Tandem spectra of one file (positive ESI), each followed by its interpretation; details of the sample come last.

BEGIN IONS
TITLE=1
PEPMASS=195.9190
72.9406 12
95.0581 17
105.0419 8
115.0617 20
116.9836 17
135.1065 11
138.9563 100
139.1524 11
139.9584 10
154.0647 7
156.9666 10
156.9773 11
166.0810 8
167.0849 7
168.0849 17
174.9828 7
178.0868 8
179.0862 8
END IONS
Likely inorganic or metal-containing ion. A better scan would help confirm this. (p = 0.78). RT 136 s.

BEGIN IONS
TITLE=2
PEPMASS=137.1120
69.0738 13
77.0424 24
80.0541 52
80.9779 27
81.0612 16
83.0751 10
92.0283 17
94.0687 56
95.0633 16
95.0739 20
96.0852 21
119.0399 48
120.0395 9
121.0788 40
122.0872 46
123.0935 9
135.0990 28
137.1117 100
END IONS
Mass differences fit C3H6 to 95.0633. Tentative composition C5H17N2S+. This ion alone may not settle the call. RT 69 s.

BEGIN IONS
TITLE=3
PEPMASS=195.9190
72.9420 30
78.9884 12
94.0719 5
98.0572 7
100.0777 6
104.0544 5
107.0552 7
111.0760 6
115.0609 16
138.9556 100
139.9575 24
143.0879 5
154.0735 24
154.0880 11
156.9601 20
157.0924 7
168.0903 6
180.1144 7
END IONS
Likely inorganic or metal-containing ion. A better scan would help confirm this. (p = 0.78). RT 136 s.

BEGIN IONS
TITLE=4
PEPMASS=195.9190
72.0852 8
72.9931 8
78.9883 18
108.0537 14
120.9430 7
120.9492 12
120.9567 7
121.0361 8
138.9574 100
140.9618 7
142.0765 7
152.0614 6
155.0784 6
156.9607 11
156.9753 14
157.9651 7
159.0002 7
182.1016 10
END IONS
Likely inorganic or metal-containing ion. A better scan would help confirm this. (p = 0.75). RT 228 s.

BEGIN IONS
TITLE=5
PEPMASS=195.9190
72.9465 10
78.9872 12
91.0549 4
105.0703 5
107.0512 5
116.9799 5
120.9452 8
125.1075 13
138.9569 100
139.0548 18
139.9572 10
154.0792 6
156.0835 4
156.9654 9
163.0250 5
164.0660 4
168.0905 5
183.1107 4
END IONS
Likely inorganic or metal-containing ion. A better scan would help confirm this. (p = 0.72). RT 218 s.

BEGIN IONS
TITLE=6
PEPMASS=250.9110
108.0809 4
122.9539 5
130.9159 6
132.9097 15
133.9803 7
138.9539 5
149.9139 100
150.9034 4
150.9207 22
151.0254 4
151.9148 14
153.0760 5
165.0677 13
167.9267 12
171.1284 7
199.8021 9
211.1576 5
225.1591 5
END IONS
Likely inorganic or metal-containing ion. (p = 0.80). RT 233 s.

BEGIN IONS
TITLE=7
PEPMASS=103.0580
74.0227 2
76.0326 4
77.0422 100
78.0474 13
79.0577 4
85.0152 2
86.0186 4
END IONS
Likely formula C5H10S ([M+H]+, ion C5H11S+). (p = 0.81). RT 57 s.
Structure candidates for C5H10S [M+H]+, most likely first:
- Cyclopentanethiol, SC1CCCC1 (0.22)
- C#CS(C)(C)C (0.03)
- something else (0.75)

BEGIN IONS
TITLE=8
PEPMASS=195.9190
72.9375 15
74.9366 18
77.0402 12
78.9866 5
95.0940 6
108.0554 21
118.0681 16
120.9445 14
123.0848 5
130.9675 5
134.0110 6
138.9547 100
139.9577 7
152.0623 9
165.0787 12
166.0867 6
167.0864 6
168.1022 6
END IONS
Likely inorganic or metal-containing ion. A better scan would help confirm this. (p = 0.77). RT 269 s.

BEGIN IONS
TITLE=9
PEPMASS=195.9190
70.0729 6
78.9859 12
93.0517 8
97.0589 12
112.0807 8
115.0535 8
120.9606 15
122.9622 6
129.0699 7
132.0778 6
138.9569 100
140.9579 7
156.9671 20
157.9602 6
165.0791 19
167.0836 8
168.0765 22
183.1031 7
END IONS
Likely inorganic or metal-containing ion. A better scan would help confirm this. (p = 0.76). RT 139 s.

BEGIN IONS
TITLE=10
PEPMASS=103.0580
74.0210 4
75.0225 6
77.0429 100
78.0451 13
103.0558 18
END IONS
Likely formula C5H10S ([M+H]+, ion C5H11S+). (p = 0.81). RT 58 s.
Structure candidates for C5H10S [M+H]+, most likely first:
- Cyclopentanethiol, SC1CCCC1 (0.22)
- C#CS(C)(C)C (0.03)
- something else (0.75)

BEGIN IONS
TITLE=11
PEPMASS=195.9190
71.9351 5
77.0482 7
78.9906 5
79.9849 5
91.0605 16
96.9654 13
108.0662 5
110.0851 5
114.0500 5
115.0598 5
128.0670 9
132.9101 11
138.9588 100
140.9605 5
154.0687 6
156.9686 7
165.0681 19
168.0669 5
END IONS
Likely inorganic or metal-containing ion. A better scan would help confirm this. (p = 0.76). RT 225 s.
